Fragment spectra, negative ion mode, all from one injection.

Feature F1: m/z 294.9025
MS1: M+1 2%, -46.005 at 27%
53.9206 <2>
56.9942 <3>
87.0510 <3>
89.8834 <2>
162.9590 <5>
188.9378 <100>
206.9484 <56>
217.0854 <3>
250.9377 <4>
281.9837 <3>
Likely inorganic or metal-containing ion. Observed at 0.8 min. Energy setting: 35.

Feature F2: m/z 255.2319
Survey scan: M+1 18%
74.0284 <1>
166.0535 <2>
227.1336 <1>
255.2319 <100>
Composition C16H31O2-; not identified further. Observed at 0.9 min. Energy setting: 35.

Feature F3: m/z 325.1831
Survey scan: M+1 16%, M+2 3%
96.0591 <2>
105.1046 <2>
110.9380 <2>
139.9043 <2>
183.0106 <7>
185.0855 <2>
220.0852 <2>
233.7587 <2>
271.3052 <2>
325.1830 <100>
Best ion formula, uncertain: C18H29O3S-. This scan alone may not settle the call. Observed at 0.9 min. Energy setting: 35.

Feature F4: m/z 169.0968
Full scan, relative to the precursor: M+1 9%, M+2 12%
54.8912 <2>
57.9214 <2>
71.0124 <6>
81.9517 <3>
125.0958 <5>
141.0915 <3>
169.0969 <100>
Best ion formula, uncertain: C8H13N2O2-. The call may need more than this one scan. Observed at 1.0 min. Energy setting: 35.

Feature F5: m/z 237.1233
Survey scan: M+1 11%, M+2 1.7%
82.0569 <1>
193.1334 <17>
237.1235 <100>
Composition C12H17N2O3-; not identified further. This scan alone may not settle the call. Observed at 1.0 min. Energy setting: 35.

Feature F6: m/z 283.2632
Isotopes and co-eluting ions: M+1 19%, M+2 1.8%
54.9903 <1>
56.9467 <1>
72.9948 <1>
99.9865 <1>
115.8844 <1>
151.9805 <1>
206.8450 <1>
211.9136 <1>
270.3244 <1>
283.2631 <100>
Best ion formula, uncertain: C18H35O2-. Observed at 1.1 min. Energy setting: 35.

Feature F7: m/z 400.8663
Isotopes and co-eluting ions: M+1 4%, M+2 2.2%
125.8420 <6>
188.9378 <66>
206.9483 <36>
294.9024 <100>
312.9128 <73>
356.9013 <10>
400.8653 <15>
Likely inorganic or metal-containing ion. Observed at 1.2 min. Energy setting: 35.

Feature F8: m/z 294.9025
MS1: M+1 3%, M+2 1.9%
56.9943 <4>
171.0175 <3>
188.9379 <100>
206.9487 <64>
Likely inorganic or metal-containing ion. Observed at 1.2 min. Energy setting: 35.

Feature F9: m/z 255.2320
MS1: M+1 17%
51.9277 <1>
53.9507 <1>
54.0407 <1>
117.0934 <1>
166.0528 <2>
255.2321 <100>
Composition C16H31O2-; not identified further. Observed at 1.3 min. Energy setting: 35.

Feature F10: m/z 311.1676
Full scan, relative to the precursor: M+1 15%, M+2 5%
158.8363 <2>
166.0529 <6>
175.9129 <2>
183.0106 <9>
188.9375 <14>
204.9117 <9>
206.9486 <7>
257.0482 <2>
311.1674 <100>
C17H27O3S-; most likely C17H28O3S as [M-H]-. No structure assigned. Observed at 1.3 min. Energy setting: 35.

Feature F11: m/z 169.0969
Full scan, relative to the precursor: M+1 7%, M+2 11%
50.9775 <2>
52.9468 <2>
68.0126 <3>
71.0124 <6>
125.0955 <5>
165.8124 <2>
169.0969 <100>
Composition C8H13N2O2-; not identified further. This scan alone may not settle the call. Observed at 1.3 min. Energy setting: 35.

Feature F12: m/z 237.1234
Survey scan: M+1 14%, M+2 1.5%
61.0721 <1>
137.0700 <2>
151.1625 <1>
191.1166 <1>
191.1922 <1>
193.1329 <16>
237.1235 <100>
Best ion formula, uncertain: C12H17N2O3-. Observed at 1.4 min. Energy setting: 35.

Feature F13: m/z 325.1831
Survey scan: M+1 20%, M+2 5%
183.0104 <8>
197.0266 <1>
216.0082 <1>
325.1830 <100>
Composition C18H29O3S-; not identified further. This scan alone may not settle the call. Observed at 1.5 min. Energy setting: 35.

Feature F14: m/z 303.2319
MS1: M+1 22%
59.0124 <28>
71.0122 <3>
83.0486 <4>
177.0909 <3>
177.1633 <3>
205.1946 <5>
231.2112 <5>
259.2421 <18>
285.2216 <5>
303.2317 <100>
Composition C20H31O2-; not identified further. This scan alone may not settle the call. Observed at 1.6 min. Energy setting: 35.

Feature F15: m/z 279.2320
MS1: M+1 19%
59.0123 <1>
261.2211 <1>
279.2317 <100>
Probably FA 18:2, C18H32O2, as [M-H]-. Observed at 1.6 min. Energy setting: 35.
Peak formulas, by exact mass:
- 279.2317: C18H31O2- precursor
- 261.2211: C18H29O- (loss of H2O)

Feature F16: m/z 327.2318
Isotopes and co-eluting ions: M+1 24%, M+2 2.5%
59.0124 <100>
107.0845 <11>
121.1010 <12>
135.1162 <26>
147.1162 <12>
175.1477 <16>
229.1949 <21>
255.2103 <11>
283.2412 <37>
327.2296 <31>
Composition C22H31O2-; not identified further. This scan alone may not settle the call. Observed at 1.6 min. Energy setting: 35.

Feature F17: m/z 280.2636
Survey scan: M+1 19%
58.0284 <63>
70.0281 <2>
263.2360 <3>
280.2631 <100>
Composition C18H34NO-; not identified further. Observed at 1.7 min. Energy setting: 35.

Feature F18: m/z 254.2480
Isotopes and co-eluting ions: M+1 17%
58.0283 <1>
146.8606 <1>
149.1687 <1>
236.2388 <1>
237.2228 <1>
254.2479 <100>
C16H32NO-; most likely C16H33NO as [M-H]-. No structure assigned. Observed at 1.8 min. Energy setting: 35.

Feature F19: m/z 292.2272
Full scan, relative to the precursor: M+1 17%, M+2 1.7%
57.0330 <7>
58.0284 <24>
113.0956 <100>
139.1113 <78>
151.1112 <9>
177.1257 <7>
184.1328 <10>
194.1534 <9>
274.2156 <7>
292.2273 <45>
Composition C18H30NO2-; not identified further. Some main peaks are unassigned, so the spectrum may be mixed. Observed at 1.8 min. Energy setting: 35.

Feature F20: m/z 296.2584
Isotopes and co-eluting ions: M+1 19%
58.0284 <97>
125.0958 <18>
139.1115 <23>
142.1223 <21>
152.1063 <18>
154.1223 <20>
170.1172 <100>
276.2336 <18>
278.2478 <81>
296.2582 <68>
Composition C18H34NO2-; not identified further. Observed at 1.9 min. Energy setting: 35.

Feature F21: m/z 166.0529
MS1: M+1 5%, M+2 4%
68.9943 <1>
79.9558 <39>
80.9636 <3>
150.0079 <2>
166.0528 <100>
Likely inorganic or metal-containing ion. This scan alone may not settle the call. Observed at 1.9 min. Energy setting: 35.

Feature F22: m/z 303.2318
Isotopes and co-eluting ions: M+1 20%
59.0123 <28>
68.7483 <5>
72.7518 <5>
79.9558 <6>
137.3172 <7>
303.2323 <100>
Composition C20H31O2-; not identified further. This scan alone may not settle the call. Observed at 2.0 min. Energy setting: 35.

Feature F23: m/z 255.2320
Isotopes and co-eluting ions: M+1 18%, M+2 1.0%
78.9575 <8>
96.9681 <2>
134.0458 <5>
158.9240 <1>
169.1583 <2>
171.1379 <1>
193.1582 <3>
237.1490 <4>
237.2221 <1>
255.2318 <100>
C16H31O2-; most likely C16H32O2 as [M-H]-. No structure assigned. Observed at 2.1 min. Energy setting: 35.

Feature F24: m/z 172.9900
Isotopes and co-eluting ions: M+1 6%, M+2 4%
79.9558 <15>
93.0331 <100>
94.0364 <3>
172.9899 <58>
Composition C6H5O4S-; not identified further. This scan alone may not settle the call. Some main peaks are unassigned, so the spectrum may be mixed. Observed at 2.1 min. Energy setting: 35.

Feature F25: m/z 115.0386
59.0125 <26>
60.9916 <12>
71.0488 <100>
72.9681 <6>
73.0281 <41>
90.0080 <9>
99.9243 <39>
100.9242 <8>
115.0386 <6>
Losses from the precursor: C2H2O to 73.0281, CO2 to 71.0488. The spectrum may be mixed. Observed at 2.1 min. Energy setting: 35.

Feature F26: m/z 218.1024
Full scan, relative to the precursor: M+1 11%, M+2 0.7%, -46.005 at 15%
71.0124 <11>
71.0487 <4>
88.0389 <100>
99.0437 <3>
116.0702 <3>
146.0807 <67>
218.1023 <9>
Composition C9H16NO5-; not identified further. Observed at 2.2 min. Energy setting: 35.

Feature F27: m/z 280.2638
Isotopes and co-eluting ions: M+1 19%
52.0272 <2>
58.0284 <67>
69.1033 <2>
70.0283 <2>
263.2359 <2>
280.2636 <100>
Composition C18H34NO-; not identified further. Observed at 2.2 min. Energy setting: 35.

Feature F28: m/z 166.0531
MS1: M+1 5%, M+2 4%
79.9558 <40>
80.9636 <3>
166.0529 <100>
Likely inorganic or metal-containing ion. This scan alone may not settle the call. Observed at 2.3 min. Energy setting: 35.

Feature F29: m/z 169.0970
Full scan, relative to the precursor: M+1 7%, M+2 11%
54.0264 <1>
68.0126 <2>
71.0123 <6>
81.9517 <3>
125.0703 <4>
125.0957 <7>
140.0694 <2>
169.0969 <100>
Best ion formula, uncertain: C8H13N2O2-. The call may need more than this one scan. Observed at 2.3 min. Energy setting: 35.

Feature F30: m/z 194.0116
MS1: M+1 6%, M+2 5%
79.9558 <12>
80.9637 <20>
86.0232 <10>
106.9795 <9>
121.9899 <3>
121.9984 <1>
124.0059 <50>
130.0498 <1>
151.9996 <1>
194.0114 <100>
C5H8NO5S-; most likely C5H9NO5S as [M-H]-. No structure assigned. Observed at 2.3 min. Energy setting: 35.

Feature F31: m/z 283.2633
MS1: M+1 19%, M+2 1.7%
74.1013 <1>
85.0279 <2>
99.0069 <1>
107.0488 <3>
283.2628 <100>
Composition C18H35O2-; not identified further. Observed at 2.4 min. Energy setting: 35.

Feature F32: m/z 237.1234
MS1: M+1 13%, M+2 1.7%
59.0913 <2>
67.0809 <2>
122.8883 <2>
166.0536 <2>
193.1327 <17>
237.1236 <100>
Best ion formula, uncertain: C12H17N2O3-. This scan alone may not settle the call. Observed at 2.4 min. Energy setting: 35.

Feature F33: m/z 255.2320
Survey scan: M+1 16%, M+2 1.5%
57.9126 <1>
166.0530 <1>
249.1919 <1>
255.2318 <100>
Composition C16H31O2-; not identified further. Observed at 2.5 min. Energy setting: 35.

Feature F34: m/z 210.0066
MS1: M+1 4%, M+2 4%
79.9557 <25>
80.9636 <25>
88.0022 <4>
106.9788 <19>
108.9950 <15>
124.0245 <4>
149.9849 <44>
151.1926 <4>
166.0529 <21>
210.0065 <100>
Best ion formula, uncertain: C5H8NO6S-. The call may need more than this one scan. Some main peaks are unassigned, so the spectrum may be mixed. Observed at 2.5 min. Energy setting: 35.

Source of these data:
Organism or sample type: Mus musculus
Mass spectrometer: Thermo Q Exactive Orbitrap
Method: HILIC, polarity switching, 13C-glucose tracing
Genotype: Akita (diabetic dam)
Material: placenta
Sample: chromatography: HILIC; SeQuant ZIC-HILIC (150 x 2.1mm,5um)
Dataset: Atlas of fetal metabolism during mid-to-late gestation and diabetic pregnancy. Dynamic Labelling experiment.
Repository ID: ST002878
